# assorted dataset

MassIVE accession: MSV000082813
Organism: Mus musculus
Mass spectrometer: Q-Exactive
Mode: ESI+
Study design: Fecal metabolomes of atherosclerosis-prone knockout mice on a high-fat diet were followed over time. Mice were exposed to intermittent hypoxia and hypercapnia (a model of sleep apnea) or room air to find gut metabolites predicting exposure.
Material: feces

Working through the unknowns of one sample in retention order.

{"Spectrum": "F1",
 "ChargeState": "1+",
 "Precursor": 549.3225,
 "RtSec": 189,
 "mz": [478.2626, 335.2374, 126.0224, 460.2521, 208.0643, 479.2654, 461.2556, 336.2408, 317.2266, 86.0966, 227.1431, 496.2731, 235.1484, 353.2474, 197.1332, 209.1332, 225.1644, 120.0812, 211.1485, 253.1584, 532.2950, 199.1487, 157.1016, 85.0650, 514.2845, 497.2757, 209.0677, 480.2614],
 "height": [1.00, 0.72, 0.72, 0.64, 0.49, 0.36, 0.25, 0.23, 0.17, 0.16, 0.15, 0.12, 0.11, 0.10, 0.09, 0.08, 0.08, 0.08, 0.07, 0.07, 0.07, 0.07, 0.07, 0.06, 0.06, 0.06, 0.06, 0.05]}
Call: C26H49N2O8S+; most likely C26H45NO8S as [M+NH4]+. No structure assigned. This scan alone may not settle the call.
Peak assignments: 532.2950 C26H46NO8S+ (NH3 lost) | 514.2845 C26H44NO7S+ (H2O + NH3 lost) | 496.2731 C26H42NO6S+ (2 H2O + NH3 lost) | 478.2626 C26H40NO5S+ (H9NO3 lost) | 460.2521 C26H38NO4S+ (H11NO4 lost) | 317.2266 C16H33N2O2S+ | 227.1431 C16H19O+ | 225.1644 C17H21+ | 211.1485 C16H19+ | 208.0643 C7H14NO4S+ | 199.1487 C15H19+ | 197.1332 C15H17+ | 157.1016 C12H13+ | 126.0224 C2H8NO3S+ | 120.0812 C8H10N+ | 86.0966 C5H12N+ | 85.0650 C5H9O+

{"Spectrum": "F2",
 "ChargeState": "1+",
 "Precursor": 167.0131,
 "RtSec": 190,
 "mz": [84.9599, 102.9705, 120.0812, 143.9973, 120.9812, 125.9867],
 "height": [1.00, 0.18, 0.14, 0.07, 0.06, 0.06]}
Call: Reads as calcium adduct ion (CaC5H7N2O2+).

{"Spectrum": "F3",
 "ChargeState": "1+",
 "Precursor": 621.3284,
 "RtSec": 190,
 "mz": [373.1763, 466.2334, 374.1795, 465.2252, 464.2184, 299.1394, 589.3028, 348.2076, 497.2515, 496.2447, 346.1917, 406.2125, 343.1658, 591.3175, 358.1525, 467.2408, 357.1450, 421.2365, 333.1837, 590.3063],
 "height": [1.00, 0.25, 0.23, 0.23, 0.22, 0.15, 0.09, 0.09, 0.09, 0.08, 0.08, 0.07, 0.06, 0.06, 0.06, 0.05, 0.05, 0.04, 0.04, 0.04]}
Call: Ion formula probably C34H45N4O7+.
Peak assignments: 591.3175 C33H43N4O6+ (CH2O lost) | 589.3028 C33H41N4O6+ (CH4O lost) | 496.2447 C27H34N3O6+ (C7H11NO lost) | 466.2334 C26H32N3O5+ (C8H13NO2 lost) | 465.2252 C26H31N3O5+• | 464.2184 C26H30N3O5+ (C8H15NO2 lost) | 406.2125 C24H28N3O3+ | 373.1763 C20H25N2O5+ | 357.1450 C19H21N2O5+ | 348.2076 C22H26N3O+ | 346.1917 C22H24N3O+ | 343.1658 C19H23N2O4+ | 299.1394 C17H19N2O3+

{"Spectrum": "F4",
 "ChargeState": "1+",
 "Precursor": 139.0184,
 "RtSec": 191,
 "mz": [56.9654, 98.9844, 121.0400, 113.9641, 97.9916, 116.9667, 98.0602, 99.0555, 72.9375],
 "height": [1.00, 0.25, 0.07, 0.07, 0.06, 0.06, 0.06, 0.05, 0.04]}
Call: Likely inorganic or metal-containing ion. This scan alone may not settle the call.

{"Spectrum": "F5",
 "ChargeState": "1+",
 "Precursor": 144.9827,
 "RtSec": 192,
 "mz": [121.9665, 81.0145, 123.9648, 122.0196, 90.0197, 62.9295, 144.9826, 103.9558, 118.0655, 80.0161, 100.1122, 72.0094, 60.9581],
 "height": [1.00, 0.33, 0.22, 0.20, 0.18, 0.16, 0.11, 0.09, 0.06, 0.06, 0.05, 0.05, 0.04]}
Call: Likely inorganic or metal-containing ion. This scan alone may not settle the call.

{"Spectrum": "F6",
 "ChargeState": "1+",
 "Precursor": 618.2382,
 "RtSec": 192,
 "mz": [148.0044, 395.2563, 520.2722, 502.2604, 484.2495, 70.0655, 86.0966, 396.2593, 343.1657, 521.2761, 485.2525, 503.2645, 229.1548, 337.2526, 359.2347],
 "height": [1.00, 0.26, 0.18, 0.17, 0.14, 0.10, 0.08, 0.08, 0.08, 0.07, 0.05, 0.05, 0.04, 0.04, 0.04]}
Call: [M+Na]+ of C26H45NO10S2; a weak lead is 3-Sulfocholyltaurine, CC(CCC(=O)NCCS(=O)(=O)O)C1CCC2C3C(O)CC4CC(OS(=O)(=O)O)CCC4(C)C3CC(O)C12C or something close to it.
Candidates for C26H45NO10S2 [M+Na]+, with the chance of each: 3-Sulfocholyltaurine, CC(CCC(=O)NCCS(=O)(=O)O)C1CCC2C3C(O)CC4CC(OS(=O)(=O)O)CCC4(C)C3CC(O)C12C, p=0.14 | CC(CCC(=O)NCCS(=O)(=O)O)C1CCC2C3C(OS(=O)(=O)O)CC4CC(O)CCC4(C)C3CC(O)C12C, p=0.09 | CC(CCC(=O)NCCS(=O)(=O)O)C1CCC2C3C(OS(=O)(=O)O)C(O)C4CC(O)CCC4(C)C3CCC12C, p=0.07 | not listed, p=0.70
Peak assignments: 520.2722 C26H43NNaO6S+ (H2O4S lost) | 502.2604 C25H42O8S+• | 337.2526 C24H33O+ | 148.0044 C2H7NNaO3S+ | 86.0966 C5H12N+ | 70.0655 C4H8N+

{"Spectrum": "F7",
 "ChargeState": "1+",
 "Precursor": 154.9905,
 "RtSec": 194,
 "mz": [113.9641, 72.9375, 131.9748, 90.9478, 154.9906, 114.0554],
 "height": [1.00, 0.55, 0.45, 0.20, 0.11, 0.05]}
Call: Likely inorganic or metal-containing ion.

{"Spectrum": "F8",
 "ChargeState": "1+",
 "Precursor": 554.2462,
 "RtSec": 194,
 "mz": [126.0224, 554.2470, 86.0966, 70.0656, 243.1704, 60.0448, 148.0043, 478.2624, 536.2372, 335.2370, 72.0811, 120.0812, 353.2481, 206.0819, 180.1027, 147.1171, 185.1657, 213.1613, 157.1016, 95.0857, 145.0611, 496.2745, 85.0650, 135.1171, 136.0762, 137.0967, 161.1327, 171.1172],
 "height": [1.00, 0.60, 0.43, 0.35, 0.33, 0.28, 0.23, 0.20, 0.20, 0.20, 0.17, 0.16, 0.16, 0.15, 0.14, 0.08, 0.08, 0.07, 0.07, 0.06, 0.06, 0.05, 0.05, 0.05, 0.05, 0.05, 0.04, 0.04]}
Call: Neutral losses: H2O to 536.2372. Small ions: 157.1016 C12H13+, 147.1171 C11H15+, 145.0611 C5H9N2O3+, 120.0812 C8H10N+, 95.0857 C7H11+, 86.0966 C5H12N+, 85.0650 C5H9O+, 72.0811 C4H10N+, 70.0656 C4H8N+, 60.0448 C2H6NO+. No formula scored well. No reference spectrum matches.
